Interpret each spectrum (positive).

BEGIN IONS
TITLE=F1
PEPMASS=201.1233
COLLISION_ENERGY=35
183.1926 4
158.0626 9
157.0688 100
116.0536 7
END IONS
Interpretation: Composition C9H17N2O3+; not identified further. A better scan would help confirm this. Some main peaks are unassigned, so the spectrum may be mixed. Elutes at 8.4 min.

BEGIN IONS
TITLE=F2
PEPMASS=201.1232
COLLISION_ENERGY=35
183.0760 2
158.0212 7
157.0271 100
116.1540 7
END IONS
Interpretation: Composition C9H17N2O3+; not identified further. A better scan would help confirm this. Some main peaks are unassigned, so the spectrum may be mixed. Elutes at 8.4 min.

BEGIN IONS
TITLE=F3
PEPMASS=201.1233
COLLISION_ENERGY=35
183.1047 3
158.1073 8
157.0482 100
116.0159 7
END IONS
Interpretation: Composition C9H17N2O3+; not identified further. A better scan would help confirm this. Some main peaks are unassigned, so the spectrum may be mixed. Elutes at 8.4 min.

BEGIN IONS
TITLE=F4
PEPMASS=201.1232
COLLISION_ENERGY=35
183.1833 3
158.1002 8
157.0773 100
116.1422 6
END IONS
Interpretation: Composition C9H17N2O3+; not identified further. A better scan would help confirm this. Some main peaks are unassigned, so the spectrum may be mixed. Elutes at 8.4 min.

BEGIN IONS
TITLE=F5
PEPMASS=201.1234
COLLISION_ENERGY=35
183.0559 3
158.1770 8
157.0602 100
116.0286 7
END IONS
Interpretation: Ion formula probably C9H17N2O3+. Confidence 0.67. The spectrum may be mixed. Elutes at 8.5 min.
Peak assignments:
  157.0602 = C6H9N2O3+

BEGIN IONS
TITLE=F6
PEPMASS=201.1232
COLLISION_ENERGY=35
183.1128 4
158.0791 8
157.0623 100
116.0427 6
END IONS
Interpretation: Composition C9H17N2O3+; not identified further. A better scan would help confirm this. Confidence 0.91. Elutes at 8.5 min.
Peak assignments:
  157.0623 = C6H9N2O3+
Structure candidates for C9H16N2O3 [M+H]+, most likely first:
  1,3-bis(2-ethenoxyethyl)urea, C=COCCNC(=O)NCCOC=C, p=0.08
  N-(2-ethenoxyethyl)-N'-propan-2-yloxamide, C=COCCNC(=O)C(=O)NC(C)C, p=0.05
  something else, p=0.87

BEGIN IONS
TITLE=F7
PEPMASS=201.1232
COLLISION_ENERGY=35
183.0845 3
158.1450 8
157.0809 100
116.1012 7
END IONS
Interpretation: Ion formula probably C9H17N2O3+. A better scan would help confirm this. Some main peaks are unassigned, so the spectrum may be mixed. Elutes at 8.5 min.

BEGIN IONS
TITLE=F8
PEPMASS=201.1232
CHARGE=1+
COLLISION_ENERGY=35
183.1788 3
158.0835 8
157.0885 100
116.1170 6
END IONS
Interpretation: Composition C9H17N2O3+; not identified further. A better scan would help confirm this. Some main peaks are unassigned, so the spectrum may be mixed. Elutes at 8.5 min.

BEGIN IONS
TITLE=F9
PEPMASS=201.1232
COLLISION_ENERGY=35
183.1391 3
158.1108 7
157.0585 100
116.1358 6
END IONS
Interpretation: Composition C9H17N2O3+; not identified further. A better scan would help confirm this. Some main peaks are unassigned, so the spectrum may be mixed. Elutes at 8.5 min.

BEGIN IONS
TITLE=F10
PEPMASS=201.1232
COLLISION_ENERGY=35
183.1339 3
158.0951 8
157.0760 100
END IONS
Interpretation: Composition C9H17N2O3+; not identified further. A better scan would help confirm this. Some main peaks are unassigned, so the spectrum may be mixed. Elutes at 8.5 min.

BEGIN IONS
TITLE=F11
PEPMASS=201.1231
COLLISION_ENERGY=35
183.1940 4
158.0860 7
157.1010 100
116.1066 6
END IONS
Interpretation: Composition C9H17N2O3+; not identified further. A better scan would help confirm this. Some main peaks are unassigned, so the spectrum may be mixed. Elutes at 8.6 min.

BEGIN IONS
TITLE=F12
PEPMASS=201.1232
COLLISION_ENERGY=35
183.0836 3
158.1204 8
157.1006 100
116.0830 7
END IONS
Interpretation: Composition C9H17N2O3+; not identified further. A better scan would help confirm this. Some main peaks are unassigned, so the spectrum may be mixed. Elutes at 8.6 min.

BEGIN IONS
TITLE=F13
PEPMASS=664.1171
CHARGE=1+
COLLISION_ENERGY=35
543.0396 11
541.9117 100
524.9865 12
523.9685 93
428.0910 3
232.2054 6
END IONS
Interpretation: Reads as inorganic or metal-containing ion. Confidence 0.65. Elutes at 10.1 min.

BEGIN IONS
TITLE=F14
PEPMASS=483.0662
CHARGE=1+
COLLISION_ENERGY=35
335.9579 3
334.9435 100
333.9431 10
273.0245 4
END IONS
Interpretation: Reads as inorganic or metal-containing ion. Confidence 0.65. Elutes at 12.5 min.

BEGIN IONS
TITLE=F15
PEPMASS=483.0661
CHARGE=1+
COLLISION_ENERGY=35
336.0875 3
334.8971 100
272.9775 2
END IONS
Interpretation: Reads as inorganic or metal-containing ion. Confidence 0.65. Elutes at 12.5 min.

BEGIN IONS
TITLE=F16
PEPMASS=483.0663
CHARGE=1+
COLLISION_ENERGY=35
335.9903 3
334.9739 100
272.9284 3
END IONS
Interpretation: Reads as inorganic or metal-containing ion. Confidence 0.65. Elutes at 12.7 min.

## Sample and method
Listed for the study as a whole: Lotus japonicus, blank sample
Mass spectrometer: LTQ-FT (Thermo Fisher Scientific)
Run details: tissue: flower; organism: Lotus japonicus; ecotype: MG-20
Dataset: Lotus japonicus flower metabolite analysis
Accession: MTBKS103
